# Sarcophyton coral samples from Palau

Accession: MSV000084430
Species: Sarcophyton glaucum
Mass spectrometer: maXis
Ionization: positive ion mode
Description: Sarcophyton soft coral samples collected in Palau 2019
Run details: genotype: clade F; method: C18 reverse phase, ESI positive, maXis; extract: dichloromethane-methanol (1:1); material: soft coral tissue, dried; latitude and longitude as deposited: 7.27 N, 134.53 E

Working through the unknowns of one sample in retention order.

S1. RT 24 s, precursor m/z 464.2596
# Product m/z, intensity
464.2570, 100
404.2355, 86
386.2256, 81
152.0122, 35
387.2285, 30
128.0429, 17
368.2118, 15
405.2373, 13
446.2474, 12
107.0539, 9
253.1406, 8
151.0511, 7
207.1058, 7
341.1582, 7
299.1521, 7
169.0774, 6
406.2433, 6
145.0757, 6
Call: Neutral losses: H2O to 446.2474. Low-mass fragments fit 145.0757 C9H9N2+. No confident formula. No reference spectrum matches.

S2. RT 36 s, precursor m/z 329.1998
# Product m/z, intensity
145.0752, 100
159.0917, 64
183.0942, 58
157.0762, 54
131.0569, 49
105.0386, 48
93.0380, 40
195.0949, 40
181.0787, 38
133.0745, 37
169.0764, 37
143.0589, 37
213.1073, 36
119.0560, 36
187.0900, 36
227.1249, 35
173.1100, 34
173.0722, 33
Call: Low-mass fragments fit 169.0764 C11H9N2+, 157.0762 C10H9N2+. No confident formula. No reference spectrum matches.

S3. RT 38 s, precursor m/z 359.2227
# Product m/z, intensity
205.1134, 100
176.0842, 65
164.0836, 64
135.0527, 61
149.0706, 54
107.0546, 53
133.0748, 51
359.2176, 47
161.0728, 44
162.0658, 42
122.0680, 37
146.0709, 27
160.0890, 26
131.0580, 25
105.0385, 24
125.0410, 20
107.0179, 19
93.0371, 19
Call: Low-mass fragments fit 146.0709 C8H8N3+. No confident formula. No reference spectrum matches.

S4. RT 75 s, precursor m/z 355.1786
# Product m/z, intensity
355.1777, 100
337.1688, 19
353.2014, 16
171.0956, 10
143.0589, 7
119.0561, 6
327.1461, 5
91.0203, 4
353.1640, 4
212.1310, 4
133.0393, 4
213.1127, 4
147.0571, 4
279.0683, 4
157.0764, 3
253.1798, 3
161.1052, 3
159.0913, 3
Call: Neutral losses: C2H4 to 327.1461. Low-mass fragments fit 157.0764 C10H9N2+. No confident formula. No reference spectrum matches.

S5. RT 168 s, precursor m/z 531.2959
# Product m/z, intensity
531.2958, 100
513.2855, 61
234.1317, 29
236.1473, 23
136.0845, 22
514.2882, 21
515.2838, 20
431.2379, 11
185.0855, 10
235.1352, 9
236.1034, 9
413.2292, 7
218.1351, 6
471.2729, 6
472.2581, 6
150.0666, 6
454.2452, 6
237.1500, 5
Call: Neutral losses: H2O to 513.2855, C2H4O2 to 471.2729. No confident formula. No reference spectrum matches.

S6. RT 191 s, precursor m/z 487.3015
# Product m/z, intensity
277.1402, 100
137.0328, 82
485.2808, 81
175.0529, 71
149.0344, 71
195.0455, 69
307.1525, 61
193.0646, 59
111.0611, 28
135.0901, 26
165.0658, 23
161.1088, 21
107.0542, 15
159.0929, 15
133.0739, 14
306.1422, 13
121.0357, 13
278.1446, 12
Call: No confident formula. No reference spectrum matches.

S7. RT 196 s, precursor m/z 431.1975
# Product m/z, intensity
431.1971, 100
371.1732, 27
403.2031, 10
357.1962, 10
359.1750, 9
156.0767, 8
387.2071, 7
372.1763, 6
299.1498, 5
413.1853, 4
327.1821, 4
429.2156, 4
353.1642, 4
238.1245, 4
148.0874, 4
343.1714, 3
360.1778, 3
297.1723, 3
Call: Neutral losses: H2O to 413.1853, CO2 to 387.2071, C2H2O3 to 357.1962. Low-mass fragments fit 156.0767 C6H10N3O2+. No confident formula. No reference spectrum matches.

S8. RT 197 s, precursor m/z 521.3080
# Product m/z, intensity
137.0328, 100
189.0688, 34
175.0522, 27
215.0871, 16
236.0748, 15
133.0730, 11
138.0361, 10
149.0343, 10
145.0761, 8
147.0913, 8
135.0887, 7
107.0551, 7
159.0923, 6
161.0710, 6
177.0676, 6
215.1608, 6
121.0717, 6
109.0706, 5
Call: Low-mass fragments fit 145.0761 C9H9N2+. No confident formula. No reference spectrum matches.

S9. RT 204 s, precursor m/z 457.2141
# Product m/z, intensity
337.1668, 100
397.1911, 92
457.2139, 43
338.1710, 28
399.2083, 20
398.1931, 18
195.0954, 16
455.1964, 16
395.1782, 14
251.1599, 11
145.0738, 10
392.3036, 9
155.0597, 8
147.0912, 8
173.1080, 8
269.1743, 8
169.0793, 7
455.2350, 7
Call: Neutral losses: C2H4O2 to 397.1911. Low-mass fragments fit 173.1080 C11H13N2+. No confident formula. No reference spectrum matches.

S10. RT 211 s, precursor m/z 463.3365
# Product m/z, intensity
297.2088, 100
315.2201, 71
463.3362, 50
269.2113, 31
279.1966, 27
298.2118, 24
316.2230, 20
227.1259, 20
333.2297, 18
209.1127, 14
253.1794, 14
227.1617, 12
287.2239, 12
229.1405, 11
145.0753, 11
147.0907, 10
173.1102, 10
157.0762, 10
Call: Low-mass fragments fit 157.0762 C10H9N2+. No confident formula. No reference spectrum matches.

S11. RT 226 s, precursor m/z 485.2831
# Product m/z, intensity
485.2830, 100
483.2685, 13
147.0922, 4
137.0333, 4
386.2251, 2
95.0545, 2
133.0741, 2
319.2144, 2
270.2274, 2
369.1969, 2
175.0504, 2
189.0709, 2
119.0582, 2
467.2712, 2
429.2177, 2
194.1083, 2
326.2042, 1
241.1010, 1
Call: Neutral losses: H2O to 467.2712. No confident formula. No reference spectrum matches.

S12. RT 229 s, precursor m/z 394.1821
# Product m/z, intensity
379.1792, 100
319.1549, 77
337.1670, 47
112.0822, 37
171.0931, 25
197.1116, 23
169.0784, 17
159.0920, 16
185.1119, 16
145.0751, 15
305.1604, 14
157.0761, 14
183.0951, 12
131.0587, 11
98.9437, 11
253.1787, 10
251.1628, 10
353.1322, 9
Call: Low-mass fragments fit 157.0761 C10H9N2+. No confident formula. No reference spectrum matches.

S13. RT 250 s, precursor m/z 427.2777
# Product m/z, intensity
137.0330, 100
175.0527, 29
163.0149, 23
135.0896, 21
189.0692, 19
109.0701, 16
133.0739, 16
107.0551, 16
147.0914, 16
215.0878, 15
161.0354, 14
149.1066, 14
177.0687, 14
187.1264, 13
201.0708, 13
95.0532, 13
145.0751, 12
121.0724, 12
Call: No confident formula. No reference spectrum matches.

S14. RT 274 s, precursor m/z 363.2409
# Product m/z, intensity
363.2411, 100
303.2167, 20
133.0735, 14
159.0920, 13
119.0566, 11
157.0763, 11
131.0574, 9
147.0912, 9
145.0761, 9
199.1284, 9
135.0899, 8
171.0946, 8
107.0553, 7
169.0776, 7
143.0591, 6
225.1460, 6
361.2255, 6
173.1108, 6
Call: Low-mass fragments fit 157.0763 C10H9N2+, 145.0761 C9H9N2+. No confident formula. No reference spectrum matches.

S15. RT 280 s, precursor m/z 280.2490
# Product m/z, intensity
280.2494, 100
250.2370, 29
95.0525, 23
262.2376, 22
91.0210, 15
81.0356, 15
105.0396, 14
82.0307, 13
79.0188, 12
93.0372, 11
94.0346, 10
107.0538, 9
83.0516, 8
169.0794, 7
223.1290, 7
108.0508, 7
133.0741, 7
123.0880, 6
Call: Neutral losses: H2O to 262.2376, CH2O to 250.2370. No confident formula. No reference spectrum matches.

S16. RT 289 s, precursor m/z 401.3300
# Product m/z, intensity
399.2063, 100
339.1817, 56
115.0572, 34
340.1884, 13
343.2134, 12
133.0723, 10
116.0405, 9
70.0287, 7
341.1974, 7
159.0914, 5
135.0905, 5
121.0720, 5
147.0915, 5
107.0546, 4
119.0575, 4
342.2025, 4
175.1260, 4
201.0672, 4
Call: Low-mass fragments fit 70.0287 C3H4NO+. No confident formula. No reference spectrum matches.

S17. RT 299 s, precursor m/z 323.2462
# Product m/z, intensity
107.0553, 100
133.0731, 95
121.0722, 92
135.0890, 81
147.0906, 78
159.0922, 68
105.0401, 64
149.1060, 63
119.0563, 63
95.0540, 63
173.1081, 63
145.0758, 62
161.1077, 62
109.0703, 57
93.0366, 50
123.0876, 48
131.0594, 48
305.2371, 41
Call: Low-mass fragments fit 161.1077 C10H13N2+, 145.0758 C9H9N2+. No confident formula. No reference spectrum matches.

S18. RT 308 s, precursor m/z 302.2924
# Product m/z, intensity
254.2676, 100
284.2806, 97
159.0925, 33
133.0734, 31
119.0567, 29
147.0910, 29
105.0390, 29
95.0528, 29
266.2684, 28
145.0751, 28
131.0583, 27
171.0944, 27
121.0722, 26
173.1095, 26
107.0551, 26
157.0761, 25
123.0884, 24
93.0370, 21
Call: Neutral losses: H2O to 284.2806. No confident formula. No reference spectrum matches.

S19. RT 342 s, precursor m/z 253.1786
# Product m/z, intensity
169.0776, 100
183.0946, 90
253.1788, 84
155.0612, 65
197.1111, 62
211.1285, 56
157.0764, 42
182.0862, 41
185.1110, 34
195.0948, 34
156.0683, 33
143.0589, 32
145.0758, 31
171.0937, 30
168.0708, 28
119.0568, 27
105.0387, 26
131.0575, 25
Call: No confident formula. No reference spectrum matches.

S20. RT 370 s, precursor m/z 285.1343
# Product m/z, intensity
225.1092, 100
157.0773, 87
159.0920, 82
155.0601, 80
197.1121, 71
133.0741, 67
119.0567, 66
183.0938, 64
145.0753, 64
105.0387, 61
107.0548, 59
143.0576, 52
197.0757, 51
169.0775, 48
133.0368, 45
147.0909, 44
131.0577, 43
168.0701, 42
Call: No confident formula. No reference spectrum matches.

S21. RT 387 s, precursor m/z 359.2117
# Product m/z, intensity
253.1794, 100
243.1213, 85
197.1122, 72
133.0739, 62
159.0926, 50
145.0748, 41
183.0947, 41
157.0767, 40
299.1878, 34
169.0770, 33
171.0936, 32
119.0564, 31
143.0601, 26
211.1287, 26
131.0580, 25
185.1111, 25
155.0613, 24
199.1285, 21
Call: Low-mass fragments fit 143.0601 C9H7N2+. No confident formula. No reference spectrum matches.

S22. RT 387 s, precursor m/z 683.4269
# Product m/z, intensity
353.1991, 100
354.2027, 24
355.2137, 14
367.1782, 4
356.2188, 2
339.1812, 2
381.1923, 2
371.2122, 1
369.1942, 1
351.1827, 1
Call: Formula candidates: C32H64N2O11P+ 0.12. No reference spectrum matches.

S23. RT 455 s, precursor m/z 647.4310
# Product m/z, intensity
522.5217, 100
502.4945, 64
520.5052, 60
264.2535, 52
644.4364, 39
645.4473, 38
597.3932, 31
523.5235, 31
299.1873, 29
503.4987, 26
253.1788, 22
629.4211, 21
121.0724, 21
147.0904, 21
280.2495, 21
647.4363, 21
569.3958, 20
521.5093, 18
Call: No confident formula. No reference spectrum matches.

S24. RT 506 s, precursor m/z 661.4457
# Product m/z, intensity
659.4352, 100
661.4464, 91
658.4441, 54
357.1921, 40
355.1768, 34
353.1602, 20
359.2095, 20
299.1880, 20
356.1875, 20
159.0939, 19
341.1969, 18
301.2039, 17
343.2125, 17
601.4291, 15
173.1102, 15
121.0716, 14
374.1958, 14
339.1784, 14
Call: No confident formula. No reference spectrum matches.

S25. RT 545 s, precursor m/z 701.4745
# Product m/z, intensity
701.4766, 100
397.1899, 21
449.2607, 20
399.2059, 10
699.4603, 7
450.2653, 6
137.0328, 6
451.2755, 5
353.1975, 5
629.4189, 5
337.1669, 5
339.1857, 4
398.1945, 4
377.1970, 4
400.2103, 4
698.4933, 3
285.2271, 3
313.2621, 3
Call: No confident formula. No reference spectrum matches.
